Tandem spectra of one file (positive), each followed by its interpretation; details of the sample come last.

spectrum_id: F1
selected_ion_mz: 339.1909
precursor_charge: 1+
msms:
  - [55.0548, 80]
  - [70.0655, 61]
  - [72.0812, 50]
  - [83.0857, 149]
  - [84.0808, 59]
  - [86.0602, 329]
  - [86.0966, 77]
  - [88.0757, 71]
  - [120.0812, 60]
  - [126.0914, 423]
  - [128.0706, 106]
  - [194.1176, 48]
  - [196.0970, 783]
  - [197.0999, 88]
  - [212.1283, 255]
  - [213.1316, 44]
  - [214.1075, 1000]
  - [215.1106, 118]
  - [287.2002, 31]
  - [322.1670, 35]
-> Ion formula probably C20H28NaO3+. Another ion of the same compound would help confirm this. Much of the strong signal is not assigned to this ion. Elutes at 150 s.

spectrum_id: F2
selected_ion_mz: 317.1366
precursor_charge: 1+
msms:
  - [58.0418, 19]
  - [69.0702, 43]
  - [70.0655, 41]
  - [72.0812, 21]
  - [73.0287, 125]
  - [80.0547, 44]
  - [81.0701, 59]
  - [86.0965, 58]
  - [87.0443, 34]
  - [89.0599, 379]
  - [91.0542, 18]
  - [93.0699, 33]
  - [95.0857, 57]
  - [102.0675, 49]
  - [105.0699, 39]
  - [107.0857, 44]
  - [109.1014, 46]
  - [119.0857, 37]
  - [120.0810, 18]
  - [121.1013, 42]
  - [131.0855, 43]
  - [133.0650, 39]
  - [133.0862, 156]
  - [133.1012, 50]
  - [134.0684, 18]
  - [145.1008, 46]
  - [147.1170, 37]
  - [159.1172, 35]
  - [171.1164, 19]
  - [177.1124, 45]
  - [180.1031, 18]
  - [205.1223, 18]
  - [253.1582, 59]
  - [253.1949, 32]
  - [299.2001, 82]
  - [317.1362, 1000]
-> By mass alone: 159.1172 C12H15+, 147.1170 C11H15+, 145.1008 C11H13+, 133.1012 C10H13+, 131.0855 C10H11+, 121.1013 C9H13+, 119.0857 C9H11+, 109.1014 C8H13+, 107.0857 C8H11+, 105.0699 C8H9+, 95.0857 C7H11+, 93.0699 C7H9+, 89.0599 C4H9O2+, 87.0443 C4H7O2+, 86.0965 C5H12N+, 81.0701 C6H9+, 73.0287 C3H5O2+, 72.0812 C4H10N+, 70.0655 C4H8N+, 69.0702 C5H9+. Commonly read as 89.0599 (polyethylene glycol unit), 86.0965 (leucine or isoleucine immonium), though other structures fit. Elutes at 154 s.

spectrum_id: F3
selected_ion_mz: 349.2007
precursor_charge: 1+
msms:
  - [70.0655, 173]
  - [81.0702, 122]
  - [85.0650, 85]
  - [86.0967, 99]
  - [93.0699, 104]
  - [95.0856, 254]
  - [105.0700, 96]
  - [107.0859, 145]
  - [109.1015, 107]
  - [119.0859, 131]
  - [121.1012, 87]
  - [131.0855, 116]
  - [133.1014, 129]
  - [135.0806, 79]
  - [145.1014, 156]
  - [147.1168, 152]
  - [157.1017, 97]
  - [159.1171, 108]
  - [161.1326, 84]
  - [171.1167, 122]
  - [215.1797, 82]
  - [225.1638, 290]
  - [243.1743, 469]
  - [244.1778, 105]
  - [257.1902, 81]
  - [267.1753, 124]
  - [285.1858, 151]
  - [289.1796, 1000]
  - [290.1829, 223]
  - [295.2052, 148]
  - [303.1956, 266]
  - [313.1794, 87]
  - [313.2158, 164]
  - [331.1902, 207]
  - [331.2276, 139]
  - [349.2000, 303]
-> Neutral losses: H2O to 331.1902, CH2O2 to 303.1956, C2H4O2 to 289.1796, CH2O2 + H2O to 285.1858. By mass alone: 171.1167 C13H15+, 161.1326 C12H17+, 159.1171 C12H15+, 157.1017 C12H13+, 147.1168 C11H15+, 145.1014 C11H13+, 133.1014 C10H13+, 131.0855 C10H11+, 121.1012 C9H13+, 119.0859 C9H11+, 109.1015 C8H13+, 107.0859 C8H11+, 105.0700 C8H9+, 95.0856 C7H11+, 93.0699 C7H9+, 86.0967 C5H12N+, 81.0702 C6H9+, 70.0655 C4H8N+. Commonly read as 70.0655 (proline immonium), though other structures fit. Elutes at 161 s.

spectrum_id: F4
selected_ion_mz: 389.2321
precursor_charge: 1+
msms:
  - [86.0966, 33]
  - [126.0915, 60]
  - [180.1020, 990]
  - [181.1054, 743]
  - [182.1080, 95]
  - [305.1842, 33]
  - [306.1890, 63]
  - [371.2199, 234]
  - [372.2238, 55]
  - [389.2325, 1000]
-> Ion formula probably C21H34NaO5+. Another ion of the same compound would help confirm this. Elutes at 164 s.

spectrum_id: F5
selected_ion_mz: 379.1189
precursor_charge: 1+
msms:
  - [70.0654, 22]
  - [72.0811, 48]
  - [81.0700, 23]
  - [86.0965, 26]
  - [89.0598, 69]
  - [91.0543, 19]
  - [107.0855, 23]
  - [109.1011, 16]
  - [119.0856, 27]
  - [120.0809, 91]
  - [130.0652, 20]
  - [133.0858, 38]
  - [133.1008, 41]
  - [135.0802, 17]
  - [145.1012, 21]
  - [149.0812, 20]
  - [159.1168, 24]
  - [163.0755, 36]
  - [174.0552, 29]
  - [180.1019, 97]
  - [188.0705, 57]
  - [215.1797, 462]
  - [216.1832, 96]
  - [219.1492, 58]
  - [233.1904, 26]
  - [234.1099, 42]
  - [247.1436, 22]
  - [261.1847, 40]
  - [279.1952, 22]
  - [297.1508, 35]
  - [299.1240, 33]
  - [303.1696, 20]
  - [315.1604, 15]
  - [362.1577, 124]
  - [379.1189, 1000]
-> By mass alone: 159.1168 C12H15+, 133.1008 C10H13+, 120.0809 C8H10N+, 119.0856 C9H11+, 107.0855 C8H11+, 89.0598 C4H9O2+, 86.0965 C5H12N+, 81.0700 C6H9+, 72.0811 C4H10N+. Commonly read as 120.0809 (phenylalanine immonium), 89.0598 (polyethylene glycol unit), though other structures fit. Elutes at 164 s.

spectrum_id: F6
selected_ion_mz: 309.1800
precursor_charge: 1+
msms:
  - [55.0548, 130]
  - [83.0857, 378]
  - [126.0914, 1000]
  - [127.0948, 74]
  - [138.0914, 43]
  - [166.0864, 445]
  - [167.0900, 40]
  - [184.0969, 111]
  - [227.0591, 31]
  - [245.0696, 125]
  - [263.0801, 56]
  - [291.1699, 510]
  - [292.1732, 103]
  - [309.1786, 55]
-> Ion formula probably C19H26NaO2+. Another ion of the same compound would help confirm this. Much of the strong signal is not assigned to this ion. Elutes at 165 s.

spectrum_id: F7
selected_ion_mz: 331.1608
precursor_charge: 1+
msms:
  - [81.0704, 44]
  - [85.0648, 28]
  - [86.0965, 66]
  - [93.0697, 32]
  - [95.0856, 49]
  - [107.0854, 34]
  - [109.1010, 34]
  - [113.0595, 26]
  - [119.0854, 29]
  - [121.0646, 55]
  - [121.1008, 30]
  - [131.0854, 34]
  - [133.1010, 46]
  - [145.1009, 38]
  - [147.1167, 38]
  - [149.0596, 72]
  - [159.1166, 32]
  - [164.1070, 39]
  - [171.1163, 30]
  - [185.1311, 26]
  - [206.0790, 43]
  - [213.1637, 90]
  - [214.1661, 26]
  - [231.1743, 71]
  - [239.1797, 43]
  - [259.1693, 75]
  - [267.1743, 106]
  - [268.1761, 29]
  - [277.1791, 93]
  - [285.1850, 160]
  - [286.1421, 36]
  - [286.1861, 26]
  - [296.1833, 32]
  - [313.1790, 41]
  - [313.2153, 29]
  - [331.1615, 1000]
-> By mass alone: 159.1166 C12H15+, 147.1167 C11H15+, 145.1009 C11H13+, 133.1010 C10H13+, 131.0854 C10H11+, 121.1008 C9H13+, 119.0854 C9H11+, 109.1010 C8H13+, 107.0854 C8H11+, 95.0856 C7H11+, 93.0697 C7H9+, 86.0965 C5H12N+, 81.0704 C6H9+. Commonly read as 86.0965 (leucine or isoleucine immonium), though other structures fit. Elutes at 166 s.

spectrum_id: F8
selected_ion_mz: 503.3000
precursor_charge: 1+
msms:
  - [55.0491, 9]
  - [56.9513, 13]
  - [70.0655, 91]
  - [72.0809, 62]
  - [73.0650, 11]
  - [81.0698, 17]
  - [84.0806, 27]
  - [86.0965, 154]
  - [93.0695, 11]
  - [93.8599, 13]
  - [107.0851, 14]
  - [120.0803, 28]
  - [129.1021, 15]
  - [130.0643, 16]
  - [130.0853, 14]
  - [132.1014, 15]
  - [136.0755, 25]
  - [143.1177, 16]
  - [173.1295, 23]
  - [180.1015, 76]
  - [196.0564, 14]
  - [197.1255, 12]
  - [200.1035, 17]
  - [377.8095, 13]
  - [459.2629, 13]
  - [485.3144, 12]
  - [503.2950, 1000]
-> By mass alone: 107.0851 C8H11+, 93.0695 C7H9+, 86.0965 C5H12N+, 84.0806 C5H10N+, 81.0698 C6H9+, 72.0809 C4H10N+, 70.0655 C4H8N+. Commonly read as 86.0965 (leucine or isoleucine immonium), 84.0806 (lysine or pipecolate immonium), 70.0655 (proline immonium), though other structures fit. Elutes at 167 s.

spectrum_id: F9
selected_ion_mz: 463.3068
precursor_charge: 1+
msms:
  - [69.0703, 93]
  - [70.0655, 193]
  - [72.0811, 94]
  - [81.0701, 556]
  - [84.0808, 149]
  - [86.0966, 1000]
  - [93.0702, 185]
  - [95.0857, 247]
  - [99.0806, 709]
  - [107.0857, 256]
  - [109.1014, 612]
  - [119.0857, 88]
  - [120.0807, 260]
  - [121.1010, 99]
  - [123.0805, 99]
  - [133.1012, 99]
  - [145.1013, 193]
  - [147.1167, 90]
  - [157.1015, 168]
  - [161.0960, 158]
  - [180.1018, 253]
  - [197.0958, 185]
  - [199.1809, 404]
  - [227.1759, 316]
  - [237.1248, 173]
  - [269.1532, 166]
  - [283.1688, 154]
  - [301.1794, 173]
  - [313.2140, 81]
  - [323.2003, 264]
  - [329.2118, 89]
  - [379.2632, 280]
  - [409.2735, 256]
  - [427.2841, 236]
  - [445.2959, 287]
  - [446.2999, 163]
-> Neutral losses: H2O to 445.2959, 2 H2O to 427.2841, 3 H2O to 409.2735. By mass alone: 157.1015 C12H13+, 147.1167 C11H15+, 145.1013 C11H13+, 133.1012 C10H13+, 121.1010 C9H13+, 120.0807 C8H10N+, 119.0857 C9H11+, 109.1014 C8H13+, 107.0857 C8H11+, 95.0857 C7H11+, 93.0702 C7H9+, 86.0966 C5H12N+, 84.0808 C5H10N+, 81.0701 C6H9+, 72.0811 C4H10N+, 70.0655 C4H8N+, 69.0703 C5H9+. Commonly read as 120.0807 (phenylalanine immonium), 86.0966 (leucine or isoleucine immonium), 70.0655 (proline immonium), though other structures fit. Ranked ion formulas (unconfirmed): C28H39N4O2+ (100% of fragment height). Elutes at 167 s.

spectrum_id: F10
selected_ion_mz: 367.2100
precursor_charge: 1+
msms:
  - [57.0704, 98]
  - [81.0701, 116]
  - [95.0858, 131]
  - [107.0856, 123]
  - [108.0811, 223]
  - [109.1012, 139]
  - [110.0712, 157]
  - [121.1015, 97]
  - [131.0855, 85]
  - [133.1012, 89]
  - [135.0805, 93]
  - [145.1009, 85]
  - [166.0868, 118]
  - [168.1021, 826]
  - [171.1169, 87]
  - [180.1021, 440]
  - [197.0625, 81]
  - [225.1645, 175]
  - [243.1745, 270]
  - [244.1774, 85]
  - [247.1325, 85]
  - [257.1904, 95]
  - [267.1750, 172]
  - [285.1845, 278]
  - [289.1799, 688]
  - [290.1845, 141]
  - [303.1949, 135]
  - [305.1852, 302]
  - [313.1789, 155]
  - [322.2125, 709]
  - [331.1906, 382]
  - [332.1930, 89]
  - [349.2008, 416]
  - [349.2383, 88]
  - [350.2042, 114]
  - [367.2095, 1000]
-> Likely formula C20H30O6 ([M+H]+, ion C20H31O6+). This scan alone may not settle the call. Elutes at 171 s.
Peaks:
367.2095 C20H31O6+ (precursor)
349.2008 C20H29O5+
331.1906 C20H27O4+
322.2125 C19H30O4+•
313.1789 C20H25O3+
303.1949 C19H27O3+
289.1799 C18H25O3+
285.1845 C19H25O2+
267.1750 C19H23O+
257.1904 C18H25O+
247.1325 C15H19O3+
243.1745 C17H23O+
225.1645 C17H21+
171.1169 C13H15+
145.1009 C11H13+
135.0805 C9H11O+
133.1012 C10H13+
131.0855 C10H11+
121.1015 C9H13+
109.1012 C8H13+
107.0856 C8H11+
95.0858 C7H11+
81.0701 C6H9+
57.0704 C4H9+

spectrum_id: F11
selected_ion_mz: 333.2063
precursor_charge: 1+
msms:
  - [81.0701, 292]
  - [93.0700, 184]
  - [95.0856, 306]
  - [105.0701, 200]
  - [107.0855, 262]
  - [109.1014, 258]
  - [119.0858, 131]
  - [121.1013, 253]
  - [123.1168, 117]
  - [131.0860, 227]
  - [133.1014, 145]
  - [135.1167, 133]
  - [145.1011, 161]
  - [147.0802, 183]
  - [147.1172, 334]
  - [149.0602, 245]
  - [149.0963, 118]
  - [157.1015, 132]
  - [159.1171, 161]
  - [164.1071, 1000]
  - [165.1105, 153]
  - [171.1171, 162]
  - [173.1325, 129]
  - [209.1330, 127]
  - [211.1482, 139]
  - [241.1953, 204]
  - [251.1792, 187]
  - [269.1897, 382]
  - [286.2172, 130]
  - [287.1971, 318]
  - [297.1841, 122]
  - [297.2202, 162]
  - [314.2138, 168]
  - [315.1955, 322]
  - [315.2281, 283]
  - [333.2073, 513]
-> Likely formula C20H28O4 ([M+H]+, ion C20H29O4+). Elutes at 173 s.
Peaks:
333.2073 C20H29O4+ (precursor)
315.1955 C20H27O3+
297.1841 C20H25O2+
269.1897 C19H25O+
251.1792 C19H23+
241.1953 C18H25+
211.1482 C16H19+
173.1325 C13H17+
171.1171 C13H15+
159.1171 C12H15+
157.1015 C12H13+
149.0963 C10H13O+
149.0602 C9H9O2+
147.1172 C11H15+
147.0802 C10H11O+
145.1011 C11H13+
135.1167 C10H15+
133.1014 C10H13+
131.0860 C10H11+
123.1168 C9H15+
121.1013 C9H13+
119.0858 C9H11+
109.1014 C8H13+
107.0855 C8H11+
105.0701 C8H9+
95.0856 C7H11+
93.0700 C7H9+
81.0701 C6H9+

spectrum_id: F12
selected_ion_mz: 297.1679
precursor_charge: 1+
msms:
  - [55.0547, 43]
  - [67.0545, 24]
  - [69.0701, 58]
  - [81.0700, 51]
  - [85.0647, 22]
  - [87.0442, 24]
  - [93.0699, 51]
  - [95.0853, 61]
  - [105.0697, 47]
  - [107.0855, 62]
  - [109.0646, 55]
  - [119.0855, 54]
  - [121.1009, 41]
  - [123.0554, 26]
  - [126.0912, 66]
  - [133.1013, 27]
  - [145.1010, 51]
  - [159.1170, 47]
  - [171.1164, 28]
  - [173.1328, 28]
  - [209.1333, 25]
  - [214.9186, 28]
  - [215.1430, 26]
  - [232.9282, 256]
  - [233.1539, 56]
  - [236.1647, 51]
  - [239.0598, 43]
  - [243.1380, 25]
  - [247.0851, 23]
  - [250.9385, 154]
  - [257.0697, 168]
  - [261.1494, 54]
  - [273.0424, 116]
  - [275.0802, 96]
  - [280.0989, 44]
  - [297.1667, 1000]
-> By mass alone: 173.1328 C13H17+, 159.1170 C12H15+, 145.1010 C11H13+, 133.1013 C10H13+, 121.1009 C9H13+, 119.0855 C9H11+, 107.0855 C8H11+, 105.0697 C8H9+, 95.0853 C7H11+, 93.0699 C7H9+, 87.0442 C4H7O2+, 81.0700 C6H9+, 69.0701 C5H9+, 67.0545 C5H7+, 55.0547 C4H7+. Elutes at 174 s.

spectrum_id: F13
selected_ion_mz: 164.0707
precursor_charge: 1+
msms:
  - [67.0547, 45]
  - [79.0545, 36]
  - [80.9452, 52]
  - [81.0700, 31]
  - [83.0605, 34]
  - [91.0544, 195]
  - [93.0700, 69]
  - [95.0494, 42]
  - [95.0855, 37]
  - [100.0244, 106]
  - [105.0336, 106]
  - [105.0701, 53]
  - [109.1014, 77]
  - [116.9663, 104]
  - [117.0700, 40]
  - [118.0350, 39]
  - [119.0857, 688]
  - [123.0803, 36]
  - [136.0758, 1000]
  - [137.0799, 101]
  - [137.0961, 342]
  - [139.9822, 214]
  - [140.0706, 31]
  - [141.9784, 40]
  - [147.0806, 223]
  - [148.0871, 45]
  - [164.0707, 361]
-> Ion formula C9H10NO2+; adduct and structure open. Much of the strong signal is not assigned to this ion. Elutes at 174 s.

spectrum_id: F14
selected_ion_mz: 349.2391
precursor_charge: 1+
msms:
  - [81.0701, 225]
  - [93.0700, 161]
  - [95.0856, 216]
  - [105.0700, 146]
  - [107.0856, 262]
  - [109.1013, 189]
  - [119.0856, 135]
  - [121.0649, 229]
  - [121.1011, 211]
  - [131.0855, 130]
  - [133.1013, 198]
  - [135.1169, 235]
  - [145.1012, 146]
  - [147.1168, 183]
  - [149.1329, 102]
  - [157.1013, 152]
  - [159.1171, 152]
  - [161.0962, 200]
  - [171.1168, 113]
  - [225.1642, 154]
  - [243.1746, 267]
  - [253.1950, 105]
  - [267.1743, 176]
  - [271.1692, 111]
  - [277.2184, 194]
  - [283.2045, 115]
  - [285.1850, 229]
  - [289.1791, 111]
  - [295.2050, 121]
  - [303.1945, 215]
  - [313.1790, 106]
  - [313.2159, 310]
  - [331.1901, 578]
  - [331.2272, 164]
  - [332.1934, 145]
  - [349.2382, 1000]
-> Ion formula probably C21H33O4+. Elutes at 177 s.
Chance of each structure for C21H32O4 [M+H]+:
Alfadolone, CC12CC(=O)C3C(CCC4CC(O)CCC43C)C1CCC2C(=O)CO (0.20)
CC(=O)C1(O)CCC2C3CCC4CC(O)CCC4(C)C3C(=O)CC21C (0.05)
none of these (0.75)
Peaks:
349.2382 C21H33O4+ (precursor)
331.2272 C21H31O3+
313.2159 C21H29O2+
303.1945 C19H27O3+
295.2050 C21H27O+
289.1791 C18H25O3+
285.1850 C19H25O2+
283.2045 C20H27O+
277.2184 C18H29O2+
271.1692 C18H23O2+
267.1743 C19H23O+
253.1950 C19H25+
243.1746 C17H23O+
171.1168 C13H15+
161.0962 C11H13O+
159.1171 C12H15+
157.1013 C12H13+
149.1329 C11H17+
147.1168 C11H15+
145.1012 C11H13+
135.1169 C10H15+
133.1013 C10H13+
131.0855 C10H11+
121.1011 C9H13+
121.0649 C8H9O+
119.0856 C9H11+
109.1013 C8H13+
107.0856 C8H11+
105.0700 C8H9+
95.0856 C7H11+
93.0700 C7H9+
81.0701 C6H9+

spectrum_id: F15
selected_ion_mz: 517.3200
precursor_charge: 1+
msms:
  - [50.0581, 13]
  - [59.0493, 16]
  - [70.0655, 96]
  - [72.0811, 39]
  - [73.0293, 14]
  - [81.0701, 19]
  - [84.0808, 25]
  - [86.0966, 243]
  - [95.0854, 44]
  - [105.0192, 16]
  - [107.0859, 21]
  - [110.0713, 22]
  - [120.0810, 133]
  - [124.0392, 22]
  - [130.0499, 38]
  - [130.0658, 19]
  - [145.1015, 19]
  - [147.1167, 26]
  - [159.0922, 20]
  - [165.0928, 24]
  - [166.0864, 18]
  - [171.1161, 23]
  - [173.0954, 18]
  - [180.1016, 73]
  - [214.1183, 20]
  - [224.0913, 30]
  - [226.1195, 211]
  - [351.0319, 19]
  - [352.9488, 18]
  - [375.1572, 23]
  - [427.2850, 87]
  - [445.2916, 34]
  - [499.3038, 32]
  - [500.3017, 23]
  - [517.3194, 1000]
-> By mass alone: 147.1167 C11H15+, 145.1015 C11H13+, 130.0658 C9H8N+, 130.0499 C5H8NO3+, 120.0810 C8H10N+, 107.0859 C8H11+, 95.0854 C7H11+, 86.0966 C5H12N+, 84.0808 C5H10N+, 81.0701 C6H9+, 73.0293 C3H5O2+, 72.0811 C4H10N+, 70.0655 C4H8N+, 59.0493 C3H7O+. Commonly read as 120.0810 (phenylalanine immonium), 86.0966 (leucine or isoleucine immonium), 70.0655 (proline immonium), though other structures fit. Elutes at 179 s.

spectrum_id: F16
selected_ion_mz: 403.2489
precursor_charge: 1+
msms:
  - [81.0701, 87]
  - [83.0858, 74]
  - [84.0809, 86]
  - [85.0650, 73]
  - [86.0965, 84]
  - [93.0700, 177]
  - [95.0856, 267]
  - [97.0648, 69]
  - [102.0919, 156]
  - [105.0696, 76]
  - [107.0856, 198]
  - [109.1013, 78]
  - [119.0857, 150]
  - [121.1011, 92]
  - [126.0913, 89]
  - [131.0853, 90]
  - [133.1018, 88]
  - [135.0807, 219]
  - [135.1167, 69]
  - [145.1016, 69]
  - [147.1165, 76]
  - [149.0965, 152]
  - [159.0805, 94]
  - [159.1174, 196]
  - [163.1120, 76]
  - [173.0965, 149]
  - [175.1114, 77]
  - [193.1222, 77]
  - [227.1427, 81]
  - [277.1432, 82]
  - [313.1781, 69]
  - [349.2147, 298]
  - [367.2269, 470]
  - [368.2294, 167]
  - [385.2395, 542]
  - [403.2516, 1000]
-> Neutral losses: H2O to 385.2395, 2 H2O to 367.2269. By mass alone: 159.1174 C12H15+, 147.1165 C11H15+, 145.1016 C11H13+, 135.1167 C10H15+, 133.1018 C10H13+, 131.0853 C10H11+, 121.1011 C9H13+, 119.0857 C9H11+, 109.1013 C8H13+, 107.0856 C8H11+, 105.0696 C8H9+, 95.0856 C7H11+, 93.0700 C7H9+, 86.0965 C5H12N+, 84.0809 C5H10N+, 83.0858 C6H11+, 81.0701 C6H9+. Commonly read as 86.0965 (leucine or isoleucine immonium), 84.0809 (lysine or pipecolate immonium), though other structures fit. Elutes at 183 s.

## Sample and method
Species: Rattus norvegicus
Mass spectrometer: Q Exactive
Sample metadata: material: feces
Data set: ONR RatStudy
Keywords: Sleep Deprivation
Repository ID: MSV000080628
